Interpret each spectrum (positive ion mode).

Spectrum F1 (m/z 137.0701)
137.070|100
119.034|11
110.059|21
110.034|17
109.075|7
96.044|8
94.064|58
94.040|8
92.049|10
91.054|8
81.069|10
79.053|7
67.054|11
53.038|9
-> Losses from the precursor: HCN to 110.059, CO to 109.075, HNCO to 94.064, CH3NO to 92.049. Likely 1-Methylnicotinamide, C[n+]1cccc(C(N)=O)c1 (C7H9N2O, [M]+). (p = 0.82). It comes off at 1.1 min.
Possible structures for C7H9N2O [M]+ (probability): 1-Methylnicotinamide, C[n+]1cccc(C(N)=O)c1: 82%; other: 18%

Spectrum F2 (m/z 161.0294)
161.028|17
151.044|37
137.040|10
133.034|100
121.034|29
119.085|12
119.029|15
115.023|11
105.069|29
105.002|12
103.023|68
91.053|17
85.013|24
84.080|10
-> Losses from the precursor: CO to 133.034, CH2O2 to 115.023. Formula: undetermined. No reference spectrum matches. It comes off at 1.2 min.

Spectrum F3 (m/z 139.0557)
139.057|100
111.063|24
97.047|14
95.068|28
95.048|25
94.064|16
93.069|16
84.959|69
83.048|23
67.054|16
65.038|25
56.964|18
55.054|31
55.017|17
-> Fragments with one fitting formula: 93.069 C7H9+, 67.054 C5H7+, 65.038 C5H5+, 55.054 C4H7+. Formula: undetermined. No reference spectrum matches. It comes off at 1.2 min.

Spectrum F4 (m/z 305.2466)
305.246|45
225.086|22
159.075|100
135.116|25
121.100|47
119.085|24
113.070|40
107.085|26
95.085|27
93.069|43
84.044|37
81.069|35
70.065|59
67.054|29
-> Fragments with one fitting formula: 121.100 C9H13+, 107.085 C8H11+, 95.085 C7H11+, 93.069 C7H9+, 84.044 C4H6NO+, 81.069 C6H9+, 70.065 C4H8N+, 67.054 C5H7+. Possible markers: 84.044 (glutamate or glutamine fragment), 70.065 (proline immonium). Formula: undetermined. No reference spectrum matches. It comes off at 1.5 min.

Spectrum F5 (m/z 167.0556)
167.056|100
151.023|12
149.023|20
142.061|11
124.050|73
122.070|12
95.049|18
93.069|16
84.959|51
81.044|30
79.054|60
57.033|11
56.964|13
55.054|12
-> Losses from the precursor: HNCO to 124.050. C6H7N4O2+; most likely C6H6N4O2 as [M+H]+. No structure assigned. It comes off at 1.5 min.

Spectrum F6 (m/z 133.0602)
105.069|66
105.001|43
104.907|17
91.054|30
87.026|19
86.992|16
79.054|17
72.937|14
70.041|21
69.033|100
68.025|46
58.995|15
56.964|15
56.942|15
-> Best ion formula, uncertain: C4H9N2O3+. It comes off at 1.6 min.

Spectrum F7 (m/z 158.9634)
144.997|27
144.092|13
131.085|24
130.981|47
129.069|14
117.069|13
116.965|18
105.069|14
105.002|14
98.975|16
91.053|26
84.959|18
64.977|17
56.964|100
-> Formula: undetermined. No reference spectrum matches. It comes off at 1.6 min.

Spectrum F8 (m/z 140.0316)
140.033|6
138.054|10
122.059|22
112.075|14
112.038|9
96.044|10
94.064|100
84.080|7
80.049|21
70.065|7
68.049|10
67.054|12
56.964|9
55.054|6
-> Best ion formula, uncertain: C6H6NO3+. Some main peaks are unassigned, so the spectrum may be mixed. It comes off at 1.6 min.

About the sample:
Source: Homo sapiens
Acquired on: Orbitrap Fusion Lumos
Extract: cold ethanol protein precipitation
Group: suite 2 material C
Material: plasma (NIST RM 8231 suite)
Method: C18 HSS T3, positive mode
Study: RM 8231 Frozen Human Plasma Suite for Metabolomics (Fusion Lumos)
